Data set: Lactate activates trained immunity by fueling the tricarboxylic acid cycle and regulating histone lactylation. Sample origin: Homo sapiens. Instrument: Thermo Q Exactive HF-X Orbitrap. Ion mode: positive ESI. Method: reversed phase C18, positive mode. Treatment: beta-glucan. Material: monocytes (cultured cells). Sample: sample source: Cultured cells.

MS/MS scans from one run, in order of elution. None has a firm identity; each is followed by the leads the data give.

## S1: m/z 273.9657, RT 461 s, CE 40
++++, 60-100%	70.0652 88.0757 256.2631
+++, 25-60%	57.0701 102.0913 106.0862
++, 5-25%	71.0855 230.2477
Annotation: Reads as multiply charged ion. Another ion of the same compound would help confirm this. The spectrum may be mixed.

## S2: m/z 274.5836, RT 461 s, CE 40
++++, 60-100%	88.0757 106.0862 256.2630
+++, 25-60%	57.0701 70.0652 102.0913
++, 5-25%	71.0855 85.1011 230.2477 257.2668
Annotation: Small ions: 71.0855 C5H11+, 70.0652 C4H8N+, 57.0701 C4H9+. Possible markers: 70.0652 (proline immonium). The spectrum may be mixed.

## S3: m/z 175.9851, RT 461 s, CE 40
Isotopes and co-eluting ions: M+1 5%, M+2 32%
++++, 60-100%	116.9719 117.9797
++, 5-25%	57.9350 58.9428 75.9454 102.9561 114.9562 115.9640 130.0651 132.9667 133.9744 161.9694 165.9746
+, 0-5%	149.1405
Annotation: Reads as inorganic or metal-containing ion.

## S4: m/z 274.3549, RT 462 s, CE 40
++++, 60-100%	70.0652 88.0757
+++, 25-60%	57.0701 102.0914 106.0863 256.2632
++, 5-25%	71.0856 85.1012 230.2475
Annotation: Small ions: 71.0856 C5H11+, 70.0652 C4H8N+, 57.0701 C4H9+. Possible markers: 70.0652 (proline immonium). The spectrum may be mixed.

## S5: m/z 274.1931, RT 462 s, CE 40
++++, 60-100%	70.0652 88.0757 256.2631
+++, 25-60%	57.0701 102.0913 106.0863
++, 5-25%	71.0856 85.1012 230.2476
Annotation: Small ions: 102.0913 C5H12NO+, 88.0757 C4H10NO+, 85.1012 C6H13+, 71.0856 C5H11+, 70.0652 C4H8N+, 57.0701 C4H9+. Possible markers: 70.0652 (proline immonium). The spectrum may be mixed.

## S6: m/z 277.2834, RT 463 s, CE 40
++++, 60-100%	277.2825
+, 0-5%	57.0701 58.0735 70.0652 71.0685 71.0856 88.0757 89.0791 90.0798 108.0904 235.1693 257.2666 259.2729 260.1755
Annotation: Mass differences fit H2O to 259.2729. Small ions: 71.0856 C5H11+, 70.0652 C4H8N+, 57.0701 C4H9+. Possible markers: 70.0652 (proline immonium). The spectrum may be mixed.

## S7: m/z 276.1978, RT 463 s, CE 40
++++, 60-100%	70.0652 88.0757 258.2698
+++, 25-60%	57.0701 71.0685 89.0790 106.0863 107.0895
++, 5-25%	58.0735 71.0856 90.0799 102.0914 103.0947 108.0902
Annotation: Small ions: 106.0863 C4H12NO2+, 102.0914 C5H12NO+, 88.0757 C4H10NO+, 71.0856 C5H11+, 70.0652 C4H8N+, 57.0701 C4H9+. Possible markers: 70.0652 (proline immonium). The spectrum may be mixed.

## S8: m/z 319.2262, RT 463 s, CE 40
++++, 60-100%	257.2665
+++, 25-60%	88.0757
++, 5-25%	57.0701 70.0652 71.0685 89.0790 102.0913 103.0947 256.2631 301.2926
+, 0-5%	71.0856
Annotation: Small ions: 102.0913 C5H12NO+, 88.0757 C4H10NO+, 70.0652 C4H8N+, 57.0701 C4H9+. Possible markers: 70.0652 (proline immonium). The spectrum may be mixed.
